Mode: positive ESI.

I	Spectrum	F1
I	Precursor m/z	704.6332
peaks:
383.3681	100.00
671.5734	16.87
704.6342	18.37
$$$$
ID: [M+NH4]+ of C48H78O2; a weak lead is CCCCCC=CCC=CCC=CCCCCCCC(=O)OC1CCC2(C)C(=CCC3C2CCC2(C)C(C(C)C=CC(C)C(C)C)CCC32)C1 or something close to it. Estimated probability 0.53. Retention 647 s.
Possible structures for C48H78O2 [M+NH4]+ (probability): CCCCCC=CCC=CCC=CCCCCCCC(=O)OC1CCC2(C)C(=CCC3C2CCC2(C)C(C(C)C=CC(C)C(C)C)CCC32)C1: 53%; none of these: 47%
Peaks: 704.6342 C48H82NO2+ (precursor); 383.3681 C28H47+

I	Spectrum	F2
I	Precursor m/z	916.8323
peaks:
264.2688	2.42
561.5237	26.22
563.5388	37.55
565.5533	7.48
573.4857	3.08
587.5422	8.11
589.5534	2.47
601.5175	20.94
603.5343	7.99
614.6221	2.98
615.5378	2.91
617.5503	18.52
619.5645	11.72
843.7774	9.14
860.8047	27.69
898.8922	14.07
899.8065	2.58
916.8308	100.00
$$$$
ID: Ion formula probably C58H110NO6+. Estimated probability 0.87. Retention 653 s.
Peaks: 916.8308 C58H110NO6+ (precursor); 899.8065 C58H107O6+ loss of NH3; 860.8047 C55H106NO5+ loss of C3H4O; 843.7774 C55H103O5+ loss of C3H7NO; 619.5645 C40H75O4+; 617.5503 C40H73O4+; 615.5378 C40H71O4+; 614.6221 C42H80NO+; 603.5343 C39H71O4+; 601.5175 C39H69O4+; 589.5534 C39H73O3+; 587.5422 C39H71O3+; 573.4857 C37H65O4+; 565.5533 C37H73O3+; 563.5388 C37H71O3+; 561.5237 C37H69O3+; 264.2688 C18H34N+

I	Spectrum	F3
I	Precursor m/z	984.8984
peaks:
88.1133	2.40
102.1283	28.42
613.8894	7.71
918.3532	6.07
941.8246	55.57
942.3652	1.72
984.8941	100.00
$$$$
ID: Ion formula probably C63H118NO6+. This scan alone may not settle the call. Retention 632 s.

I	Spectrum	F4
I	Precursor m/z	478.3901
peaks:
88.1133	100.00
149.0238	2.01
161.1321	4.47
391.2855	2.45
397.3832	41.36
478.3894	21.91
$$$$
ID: Ion formula probably C29H52NO4+. Estimated probability 0.74. Retention 654 s.
Peaks: 478.3894 C29H52NO4+ (precursor); 161.1321 C12H17+; 88.1133 C5H14N+

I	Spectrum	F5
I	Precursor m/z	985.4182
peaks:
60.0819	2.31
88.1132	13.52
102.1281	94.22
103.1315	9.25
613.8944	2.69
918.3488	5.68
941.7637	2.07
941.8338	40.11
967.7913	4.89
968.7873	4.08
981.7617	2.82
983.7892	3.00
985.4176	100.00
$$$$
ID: Fragments with one fitting formula: 102.1281 C6H16N+, 88.1132 C5H14N+. Retention 633 s.

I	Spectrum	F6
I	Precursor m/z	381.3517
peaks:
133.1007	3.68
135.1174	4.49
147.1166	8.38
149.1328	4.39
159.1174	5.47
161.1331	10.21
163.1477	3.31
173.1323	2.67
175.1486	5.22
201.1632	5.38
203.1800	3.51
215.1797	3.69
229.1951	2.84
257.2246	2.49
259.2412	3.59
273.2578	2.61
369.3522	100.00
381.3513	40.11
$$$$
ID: Ion formula probably C28H45+. Estimated probability 0.70. Retention 633 s.
Peaks: 381.3513 C28H45+ (precursor); 201.1632 C15H21+; 175.1486 C13H19+; 161.1331 C12H17+; 159.1174 C12H15+; 149.1328 C11H17+; 147.1166 C11H15+; 135.1174 C10H15+

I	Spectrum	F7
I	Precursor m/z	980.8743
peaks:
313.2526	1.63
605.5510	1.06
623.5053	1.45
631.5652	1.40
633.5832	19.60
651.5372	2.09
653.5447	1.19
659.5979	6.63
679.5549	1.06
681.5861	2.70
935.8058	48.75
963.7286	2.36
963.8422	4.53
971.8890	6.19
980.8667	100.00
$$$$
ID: Ion formula probably C63H114NO6+. Retention 657 s.
Peaks: 980.8667 C63H114NO6+ (precursor); 963.8422 C63H111O6+ loss of NH3; 935.8058 C61H107O6+ loss of C2H7N; 681.5861 C45H77O4+; 659.5979 C43H79O4+; 651.5372 C43H71O4+; 633.5832 C41H77O4+

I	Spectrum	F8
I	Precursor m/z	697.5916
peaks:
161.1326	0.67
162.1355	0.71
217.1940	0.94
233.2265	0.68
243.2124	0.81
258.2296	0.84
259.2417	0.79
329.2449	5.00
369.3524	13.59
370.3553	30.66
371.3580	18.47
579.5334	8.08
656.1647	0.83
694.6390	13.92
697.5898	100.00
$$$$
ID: Ion formula probably C49H77O2+. This scan alone may not settle the call. Retention 651 s.

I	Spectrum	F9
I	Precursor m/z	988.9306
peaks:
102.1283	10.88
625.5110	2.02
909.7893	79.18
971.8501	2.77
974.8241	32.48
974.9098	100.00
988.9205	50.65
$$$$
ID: Ion formula probably C63H122NO6+. Retention 656 s.

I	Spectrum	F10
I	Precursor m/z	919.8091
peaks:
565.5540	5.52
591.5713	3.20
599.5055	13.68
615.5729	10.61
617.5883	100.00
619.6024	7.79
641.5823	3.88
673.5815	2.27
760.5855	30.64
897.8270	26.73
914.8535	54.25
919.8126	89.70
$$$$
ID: Ion formula probably C59H108NaO5+. Retention 670 s.
Peaks: 919.8126 C59H108NaO5+ (precursor); 565.5540 C37H73O3+

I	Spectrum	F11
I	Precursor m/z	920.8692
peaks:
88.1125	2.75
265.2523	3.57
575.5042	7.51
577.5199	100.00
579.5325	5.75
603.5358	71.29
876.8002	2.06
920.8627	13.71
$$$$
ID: Likely formula C58H110O6 ([M+NH4]+, ion C58H114NO6+). Likely class: Glycerolipids. Estimated probability 0.89. Retention 640 s.
Peaks: 920.8627 C58H114NO6+ (precursor); 579.5325 C37H71O4+; 577.5199 C37H69O4+

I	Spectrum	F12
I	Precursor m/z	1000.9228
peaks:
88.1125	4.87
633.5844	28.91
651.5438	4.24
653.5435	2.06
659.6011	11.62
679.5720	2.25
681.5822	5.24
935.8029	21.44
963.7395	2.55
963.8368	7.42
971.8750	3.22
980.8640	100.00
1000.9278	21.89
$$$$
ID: Ion formula probably C64H122NO6+. This scan alone may not settle the call. Some main peaks are unassigned, so the spectrum may be mixed. Retention 657 s.

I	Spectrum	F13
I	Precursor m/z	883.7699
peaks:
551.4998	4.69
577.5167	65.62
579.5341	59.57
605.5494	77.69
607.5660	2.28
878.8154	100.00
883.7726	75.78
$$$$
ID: The ion is C55H104NaO6+. Likely class: Glycerolipids. Another ion of the same compound would help confirm this. Estimated probability 0.96. Retention 654 s.

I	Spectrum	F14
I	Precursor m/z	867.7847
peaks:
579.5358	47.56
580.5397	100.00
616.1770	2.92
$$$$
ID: Ion formula probably C55H104NaO5+. Retention 667 s.

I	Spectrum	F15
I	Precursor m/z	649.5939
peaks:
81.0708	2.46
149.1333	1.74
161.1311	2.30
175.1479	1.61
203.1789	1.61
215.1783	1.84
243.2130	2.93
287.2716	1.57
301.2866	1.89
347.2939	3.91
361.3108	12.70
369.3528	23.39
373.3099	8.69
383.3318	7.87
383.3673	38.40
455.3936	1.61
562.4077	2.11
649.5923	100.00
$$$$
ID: Probably CE 18:2, C45H76O2, as [M+H]+. Estimated probability 0.81. Retention 647 s.
Peaks: 649.5923 C45H77O2+ (precursor); 383.3673 C28H47+; 383.3318 C27H43O+; 373.3099 C25H41O2+; 369.3528 C27H45+; 361.3108 C24H41O2+; 347.2939 C23H39O2+; 287.2716 C21H35+; 243.2130 C18H27+; 215.1783 C16H23+; 203.1789 C15H23+; 175.1479 C13H19+; 149.1333 C11H17+; 81.0708 C6H9+

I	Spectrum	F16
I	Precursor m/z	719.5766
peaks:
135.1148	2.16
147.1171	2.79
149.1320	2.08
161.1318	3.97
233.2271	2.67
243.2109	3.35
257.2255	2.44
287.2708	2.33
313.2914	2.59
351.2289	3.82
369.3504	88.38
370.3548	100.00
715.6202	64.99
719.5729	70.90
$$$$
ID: Probably CE 22:6, C49H76O2, as [M+Na]+. Estimated probability 0.76. Retention 635 s.

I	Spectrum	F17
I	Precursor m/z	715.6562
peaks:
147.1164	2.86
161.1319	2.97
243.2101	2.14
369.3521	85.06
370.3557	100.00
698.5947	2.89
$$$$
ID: Ranked ion formulas (unconfirmed): C42H87N2O6+, score 0.48. Retention 635 s.

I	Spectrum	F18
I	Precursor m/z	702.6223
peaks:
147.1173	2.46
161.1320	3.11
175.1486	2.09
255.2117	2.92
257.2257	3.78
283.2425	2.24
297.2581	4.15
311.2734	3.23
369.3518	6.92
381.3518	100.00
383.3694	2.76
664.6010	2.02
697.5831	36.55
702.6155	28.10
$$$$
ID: [M+NH4]+ of C48H76O2; probably SE 28:2/20:4, CCC=CCC=CCC=CCC=CCCCCCCC(=O)OC1CCC2(C)C(=CCC3C2CCC2(C)C(C(C)C=CC(C)C(C)C)CCC32)C1 or a near isomer. Estimated probability 0.71. Retention 634 s.
Possible structures for C48H76O2 [M+NH4]+ (probability): SE 28:2/20:4, CCC=CCC=CCC=CCC=CCCCCCCC(=O)OC1CCC2(C)C(=CCC3C2CCC2(C)C(C(C)C=CC(C)C(C)C)CCC32)C1: 71%; CCC=CCC=CCC=CCC=CCCCCCC(=O)OC1CCC2(C)C(=CCC3C2CCC2(C)C(C(C)C=CC(CC)C(C)C)CCC32)C1: 3%; none of these: 26%
Peaks: 702.6155 C48H80NO2+ (precursor); 381.3518 C28H45+; 369.3518 C27H45+; 297.2581 C22H33+

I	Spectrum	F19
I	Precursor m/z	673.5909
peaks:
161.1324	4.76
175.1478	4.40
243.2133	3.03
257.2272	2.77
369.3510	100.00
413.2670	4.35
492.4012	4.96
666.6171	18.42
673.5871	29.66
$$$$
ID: Tentatively the lipid CE 20:4 (C47H76O2, [M+H]+). This scan alone may not settle the call. Estimated probability 0.70. Retention 669 s.
Peaks: 673.5871 C47H77O2+ (precursor); 369.3510 C27H45+; 175.1478 C13H19+; 161.1324 C12H17+

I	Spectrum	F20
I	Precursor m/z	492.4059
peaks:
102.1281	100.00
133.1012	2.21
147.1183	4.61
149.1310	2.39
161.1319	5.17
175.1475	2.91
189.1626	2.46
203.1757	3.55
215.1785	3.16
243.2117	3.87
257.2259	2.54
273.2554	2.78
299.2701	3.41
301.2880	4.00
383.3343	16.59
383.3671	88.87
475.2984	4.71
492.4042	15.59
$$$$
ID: Ion formula probably C30H54NO4+. Estimated probability 0.55. Retention 656 s.
Peaks: 492.4042 C30H54NO4+ (precursor); 383.3671 C28H47+; 383.3343 C27H43O+; 161.1319 C12H17+; 102.1281 C6H16N+

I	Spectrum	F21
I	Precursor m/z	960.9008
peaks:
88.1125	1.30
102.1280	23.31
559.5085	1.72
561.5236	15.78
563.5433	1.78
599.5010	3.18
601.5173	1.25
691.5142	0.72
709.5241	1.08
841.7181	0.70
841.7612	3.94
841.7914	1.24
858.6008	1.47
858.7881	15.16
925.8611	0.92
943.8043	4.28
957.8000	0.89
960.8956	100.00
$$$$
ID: Ion formula probably C61H118NO6+. Estimated probability 0.58. Retention 642 s.
Peaks: 960.8956 C61H118NO6+ (precursor); 858.7881 C55H104NO5+; 563.5433 C37H71O3+; 561.5236 C37H69O3+; 559.5085 C37H67O3+

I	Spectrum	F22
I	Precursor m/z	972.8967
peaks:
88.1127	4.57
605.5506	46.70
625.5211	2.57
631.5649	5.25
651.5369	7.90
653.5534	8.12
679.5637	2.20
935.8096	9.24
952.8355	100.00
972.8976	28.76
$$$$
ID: The ion is C62H118NO6+. This scan alone may not settle the call. Some main peaks are unassigned, so the spectrum may be mixed. Retention 646 s.

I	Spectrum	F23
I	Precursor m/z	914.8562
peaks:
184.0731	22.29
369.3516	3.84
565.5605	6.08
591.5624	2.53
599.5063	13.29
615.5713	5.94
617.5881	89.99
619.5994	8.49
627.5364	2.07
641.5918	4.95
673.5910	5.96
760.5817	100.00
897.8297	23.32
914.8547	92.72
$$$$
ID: The ion is C59H112NO5+. Estimated probability 0.95. Retention 670 s.
Peaks: 914.8547 C59H112NO5+ (precursor); 897.8297 C59H109O5+ loss of NH3; 641.5918 C43H77O3+; 619.5994 C41H79O3+; 617.5881 C41H77O3+; 615.5713 C41H75O3+

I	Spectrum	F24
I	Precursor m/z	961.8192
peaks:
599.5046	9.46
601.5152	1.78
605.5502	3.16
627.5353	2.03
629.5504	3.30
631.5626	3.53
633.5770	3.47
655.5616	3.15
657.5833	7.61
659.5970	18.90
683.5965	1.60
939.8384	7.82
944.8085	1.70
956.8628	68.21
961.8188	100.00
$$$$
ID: Ion formula probably C61H110NaO6+. Retention 661 s.

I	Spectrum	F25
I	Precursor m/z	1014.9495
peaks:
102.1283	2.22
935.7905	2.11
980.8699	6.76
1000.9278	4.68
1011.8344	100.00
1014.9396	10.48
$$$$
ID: Ion formula probably C65H124NO6+. This scan alone may not settle the call. Some main peaks are unassigned, so the spectrum may be mixed. Retention 658 s.

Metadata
Organism: Mus musculus
Treatment: maternal Mediterranean high-fat diet, no BPA
Time: 10 months
Material: plasma
Dataset: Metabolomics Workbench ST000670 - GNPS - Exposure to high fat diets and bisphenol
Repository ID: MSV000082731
